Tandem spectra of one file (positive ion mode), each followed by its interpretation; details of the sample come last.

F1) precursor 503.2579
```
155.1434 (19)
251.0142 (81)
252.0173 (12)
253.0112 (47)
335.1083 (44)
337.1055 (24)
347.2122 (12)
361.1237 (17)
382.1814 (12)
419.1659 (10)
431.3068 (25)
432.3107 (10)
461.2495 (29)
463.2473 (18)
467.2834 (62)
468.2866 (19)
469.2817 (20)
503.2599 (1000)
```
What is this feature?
Precursor loses HCl to 467.2834, C2H2O to 461.2495. No formula scored well. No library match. RT = 31.9 min

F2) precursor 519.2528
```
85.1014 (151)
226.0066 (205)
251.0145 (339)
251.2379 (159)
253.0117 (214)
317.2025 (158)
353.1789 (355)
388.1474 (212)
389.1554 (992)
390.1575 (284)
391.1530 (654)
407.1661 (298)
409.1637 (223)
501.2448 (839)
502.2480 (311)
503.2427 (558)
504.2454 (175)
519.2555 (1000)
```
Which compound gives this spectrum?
Precursor loses H2O to 501.2448. Fragments with one fitting formula: 85.1014 C6H13+. No formula scored well. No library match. RT = 31.9 min

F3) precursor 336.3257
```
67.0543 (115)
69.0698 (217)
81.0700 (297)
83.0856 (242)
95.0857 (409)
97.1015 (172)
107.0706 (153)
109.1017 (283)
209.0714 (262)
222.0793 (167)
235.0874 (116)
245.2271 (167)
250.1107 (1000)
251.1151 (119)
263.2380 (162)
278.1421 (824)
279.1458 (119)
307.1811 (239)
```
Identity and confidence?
Best ion formula, uncertain: C22H42NO+. Much of the strong signal is not assigned to this ion. RT = 32.0 min

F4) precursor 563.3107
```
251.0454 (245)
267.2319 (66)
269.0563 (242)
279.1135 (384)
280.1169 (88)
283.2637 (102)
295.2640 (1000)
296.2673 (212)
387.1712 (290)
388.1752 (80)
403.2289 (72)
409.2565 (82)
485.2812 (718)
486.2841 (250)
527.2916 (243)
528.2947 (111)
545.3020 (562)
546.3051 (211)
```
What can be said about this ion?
Ion C33H43N2O6+, likely [M+H]+ of C33H42N2O6; structure open. RT = 31.1 min.
Peak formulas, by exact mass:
- 267.2319 = C17H31O2+
- 269.0563 = C14H9N2O4+
- 279.1135 = C17H15N2O2+
- 283.2637 = C18H35O2+
- 295.2640 = C19H35O2+
- 387.1712 = C24H23N2O3+
- 403.2289 = C27H31O3+
- 409.2565 = C23H37O6+
- 485.2812 = C31H37N2O3+ (C2H6O3 lost)
- 527.2916 = C33H39N2O4+ (2 H2O lost)
- 545.3020 = C33H41N2O5+ (H2O lost)

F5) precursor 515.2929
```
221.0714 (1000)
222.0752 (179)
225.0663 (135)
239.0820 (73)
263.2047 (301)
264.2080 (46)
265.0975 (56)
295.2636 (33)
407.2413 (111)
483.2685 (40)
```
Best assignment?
Candidate ion formulas, none certain: C29H43N2O4S+, score 0.14. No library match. RT = 31.2 min

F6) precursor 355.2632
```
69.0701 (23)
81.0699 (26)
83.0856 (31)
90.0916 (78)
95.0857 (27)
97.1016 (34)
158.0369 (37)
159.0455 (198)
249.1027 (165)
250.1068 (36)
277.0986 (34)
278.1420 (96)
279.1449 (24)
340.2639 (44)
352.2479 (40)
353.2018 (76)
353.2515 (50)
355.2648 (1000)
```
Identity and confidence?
Likely calcium adduct ion: CaC18H39N2O2+. RT = 31.4 min

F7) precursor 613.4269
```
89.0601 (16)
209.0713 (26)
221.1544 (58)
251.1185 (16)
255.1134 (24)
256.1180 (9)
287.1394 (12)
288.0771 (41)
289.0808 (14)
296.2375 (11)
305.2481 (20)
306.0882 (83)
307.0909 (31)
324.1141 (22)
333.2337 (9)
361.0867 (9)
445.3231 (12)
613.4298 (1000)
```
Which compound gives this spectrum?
Fragments with one fitting formula: 89.0601 C4H9O2+. No formula scored well. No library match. RT = 31.6 min

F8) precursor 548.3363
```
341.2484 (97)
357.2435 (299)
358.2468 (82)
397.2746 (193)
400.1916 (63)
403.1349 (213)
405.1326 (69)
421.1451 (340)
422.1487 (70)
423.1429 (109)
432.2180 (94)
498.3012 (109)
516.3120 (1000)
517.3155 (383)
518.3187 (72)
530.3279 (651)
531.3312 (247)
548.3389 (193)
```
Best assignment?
Best ion formula, uncertain: C34H46NO5+. RT = 31.8 min.
Peak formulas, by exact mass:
- 341.2484 = C23H33O2+
- 357.2435 = C23H33O3+
- 397.2746 = C26H37O3+
- 432.2180 = C27H30NO4+
- 498.3012 = C33H40NO3+ (CH6O2 lost)
- 516.3120 = C33H42NO4+ (CH4O lost)
- 530.3279 = C34H44NO4+ (H2O lost)
- 548.3389 = C34H46NO5+ precursor

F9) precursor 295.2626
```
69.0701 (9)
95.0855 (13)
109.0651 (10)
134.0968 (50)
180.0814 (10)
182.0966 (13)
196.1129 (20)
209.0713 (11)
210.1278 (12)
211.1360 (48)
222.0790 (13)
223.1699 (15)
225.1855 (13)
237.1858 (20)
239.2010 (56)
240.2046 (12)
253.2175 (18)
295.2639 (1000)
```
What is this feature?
Ion C19H35O2+, likely [M+H]+ of C19H34O2; structure open. RT = 31.3 min

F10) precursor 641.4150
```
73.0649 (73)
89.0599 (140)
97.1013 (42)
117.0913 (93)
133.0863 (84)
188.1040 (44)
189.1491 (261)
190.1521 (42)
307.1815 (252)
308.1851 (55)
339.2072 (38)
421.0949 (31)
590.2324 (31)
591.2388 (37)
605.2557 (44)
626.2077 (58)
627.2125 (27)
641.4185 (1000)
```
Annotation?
Fragments with one fitting formula: 97.1013 C7H13+, 89.0599 C4H9O2+. No formula scored well. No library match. RT = 32.3 min

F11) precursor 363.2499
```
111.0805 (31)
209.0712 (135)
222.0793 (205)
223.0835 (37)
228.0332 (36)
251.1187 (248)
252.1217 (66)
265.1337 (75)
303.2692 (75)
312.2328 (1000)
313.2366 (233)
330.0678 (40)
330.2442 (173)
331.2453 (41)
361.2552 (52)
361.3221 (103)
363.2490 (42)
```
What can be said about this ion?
Best ion formula, uncertain: C20H36NaO4+. Another ion of the same compound would help confirm this. Much of the strong signal is not assigned to this ion. RT = 31.2 min

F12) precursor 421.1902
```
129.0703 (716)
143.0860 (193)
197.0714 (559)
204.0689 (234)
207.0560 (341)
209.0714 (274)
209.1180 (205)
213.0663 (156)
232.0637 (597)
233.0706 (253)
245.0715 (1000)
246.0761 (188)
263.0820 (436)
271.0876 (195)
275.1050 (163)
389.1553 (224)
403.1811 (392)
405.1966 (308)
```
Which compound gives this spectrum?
Precursor loses H2O to 403.1811. Fragments with one fitting formula: 143.0860 C11H11+, 129.0703 C10H9+. Candidate ion formulas, none certain: C20H29N4O4S+, score 0.35. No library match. RT = 31.0 min

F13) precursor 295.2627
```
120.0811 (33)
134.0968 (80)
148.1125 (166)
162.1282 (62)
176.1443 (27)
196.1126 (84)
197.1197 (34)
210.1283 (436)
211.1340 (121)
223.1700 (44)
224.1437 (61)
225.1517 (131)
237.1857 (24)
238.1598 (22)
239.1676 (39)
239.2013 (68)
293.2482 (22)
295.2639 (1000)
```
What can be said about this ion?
Ion C19H35O2+, likely [M+H]+ of C19H34O2; structure open. RT = 31.7 min

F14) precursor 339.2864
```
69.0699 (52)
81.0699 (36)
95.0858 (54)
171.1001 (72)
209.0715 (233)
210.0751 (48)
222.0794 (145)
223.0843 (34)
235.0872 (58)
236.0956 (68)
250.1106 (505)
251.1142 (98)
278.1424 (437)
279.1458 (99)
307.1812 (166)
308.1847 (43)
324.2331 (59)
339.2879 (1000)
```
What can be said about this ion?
Fragments with one fitting formula: 95.0858 C7H11+, 81.0699 C6H9+, 69.0699 C5H9+. No formula scored well. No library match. RT = 32.0 min

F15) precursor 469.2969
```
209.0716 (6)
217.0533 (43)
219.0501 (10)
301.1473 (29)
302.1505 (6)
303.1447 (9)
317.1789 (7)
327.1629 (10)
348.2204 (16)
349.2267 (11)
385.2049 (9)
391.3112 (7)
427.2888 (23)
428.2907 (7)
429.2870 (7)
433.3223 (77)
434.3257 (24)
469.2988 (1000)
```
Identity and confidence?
Precursor loses HCl to 433.3223, C2H2O to 427.2888. No formula scored well. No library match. RT = 31.1 min

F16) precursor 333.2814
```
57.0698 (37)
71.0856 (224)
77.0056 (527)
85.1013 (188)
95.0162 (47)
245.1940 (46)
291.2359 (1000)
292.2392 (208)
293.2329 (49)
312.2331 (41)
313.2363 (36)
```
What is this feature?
Precursor loses C3H6 to 291.2359. Fragments with one fitting formula: 85.1013 C6H13+, 71.0856 C5H11+. Candidate ion formulas, none certain: C19H41O2S+, score 0.17. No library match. RT = 31.4 min

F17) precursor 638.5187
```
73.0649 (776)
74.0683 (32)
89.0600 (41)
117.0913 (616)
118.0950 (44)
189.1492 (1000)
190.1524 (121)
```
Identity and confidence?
Best ion formula, uncertain: C34H72NO9+. RT = 32.1 min.
Peak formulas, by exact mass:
- 73.0649 = C4H9O+
- 117.0913 = C6H13O2+
- 189.1492 = C10H21O3+

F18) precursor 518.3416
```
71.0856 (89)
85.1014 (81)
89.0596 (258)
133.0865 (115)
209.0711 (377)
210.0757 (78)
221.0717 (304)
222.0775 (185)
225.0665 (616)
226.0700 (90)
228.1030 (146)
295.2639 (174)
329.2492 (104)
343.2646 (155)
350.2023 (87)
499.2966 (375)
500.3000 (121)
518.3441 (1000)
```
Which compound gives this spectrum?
Fragments with one fitting formula: 133.0865 C6H13O3+, 89.0596 C4H9O2+, 85.1014 C6H13+, 71.0856 C5H11+. No formula scored well. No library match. RT = 32.3 min

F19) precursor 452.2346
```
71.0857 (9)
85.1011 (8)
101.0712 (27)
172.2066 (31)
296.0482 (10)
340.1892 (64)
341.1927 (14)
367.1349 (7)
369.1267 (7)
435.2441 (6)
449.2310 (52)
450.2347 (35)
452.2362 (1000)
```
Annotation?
Fragments with one fitting formula: 172.2066 C11H26N+, 101.0712 C4H9N2O+, 85.1011 C6H13+, 71.0857 C5H11+. No formula scored well. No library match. RT = 31.8 min

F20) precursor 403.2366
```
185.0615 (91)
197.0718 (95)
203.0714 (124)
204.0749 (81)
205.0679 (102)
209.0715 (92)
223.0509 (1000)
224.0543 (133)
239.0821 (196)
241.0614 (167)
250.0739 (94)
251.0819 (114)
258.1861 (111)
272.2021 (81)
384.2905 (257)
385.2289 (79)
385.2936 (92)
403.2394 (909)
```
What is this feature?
Candidate ion formulas, none certain: C18H35N4O4S+, score 0.10. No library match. RT = 31.0 min

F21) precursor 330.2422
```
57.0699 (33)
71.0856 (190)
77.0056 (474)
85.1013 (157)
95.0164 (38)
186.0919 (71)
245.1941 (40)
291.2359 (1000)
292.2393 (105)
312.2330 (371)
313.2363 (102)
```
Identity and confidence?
Precursor loses H2O to 312.2330. Fragments with one fitting formula: 85.1013 C6H13+, 71.0856 C5H11+. No formula scored well. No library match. RT = 31.4 min

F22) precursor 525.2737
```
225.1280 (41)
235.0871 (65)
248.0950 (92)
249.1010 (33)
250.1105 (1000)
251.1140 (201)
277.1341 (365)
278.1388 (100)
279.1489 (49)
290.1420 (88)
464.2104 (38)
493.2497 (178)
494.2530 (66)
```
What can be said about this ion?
Best ion formula, uncertain: C33H37N2O4+. RT = 31.3 min.
Peak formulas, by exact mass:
- 225.1280 = C16H17O+
- 235.0871 = C15H11N2O+
- 250.1105 = C16H14N2O+•
- 277.1341 = C18H17N2O+
- 279.1489 = C18H19N2O+
- 493.2497 = C32H33N2O3+ (CH4O lost)

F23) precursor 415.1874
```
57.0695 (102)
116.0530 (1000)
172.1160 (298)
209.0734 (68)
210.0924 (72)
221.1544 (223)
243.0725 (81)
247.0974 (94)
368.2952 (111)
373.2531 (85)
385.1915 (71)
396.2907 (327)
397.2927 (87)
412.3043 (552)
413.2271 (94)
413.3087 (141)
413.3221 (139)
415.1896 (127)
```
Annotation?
Fragments with one fitting formula: 57.0695 C4H9+. No formula scored well. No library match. RT = 31.2 min

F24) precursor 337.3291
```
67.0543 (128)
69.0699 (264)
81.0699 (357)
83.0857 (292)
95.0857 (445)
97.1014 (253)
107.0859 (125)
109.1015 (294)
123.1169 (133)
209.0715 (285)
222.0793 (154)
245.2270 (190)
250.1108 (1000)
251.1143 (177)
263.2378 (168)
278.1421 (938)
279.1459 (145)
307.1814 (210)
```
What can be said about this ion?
Best ion formula, uncertain: C22H42NO+. What was isolated is the M+1 isotope of that ion. RT = 32.0 min

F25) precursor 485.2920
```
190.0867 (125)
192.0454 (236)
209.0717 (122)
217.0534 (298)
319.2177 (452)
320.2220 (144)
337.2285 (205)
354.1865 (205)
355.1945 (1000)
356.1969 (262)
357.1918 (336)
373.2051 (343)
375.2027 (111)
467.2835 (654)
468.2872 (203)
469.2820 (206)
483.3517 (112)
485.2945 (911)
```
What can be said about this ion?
Precursor loses H2O to 467.2835. No formula scored well. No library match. RT = 31.0 min

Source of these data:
Sample origin: Pseudomonas aurantiaca
Acquired on: maXis
Preparation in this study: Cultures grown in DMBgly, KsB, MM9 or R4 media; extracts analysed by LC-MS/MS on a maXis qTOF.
Strain: PB-St2
Dataset: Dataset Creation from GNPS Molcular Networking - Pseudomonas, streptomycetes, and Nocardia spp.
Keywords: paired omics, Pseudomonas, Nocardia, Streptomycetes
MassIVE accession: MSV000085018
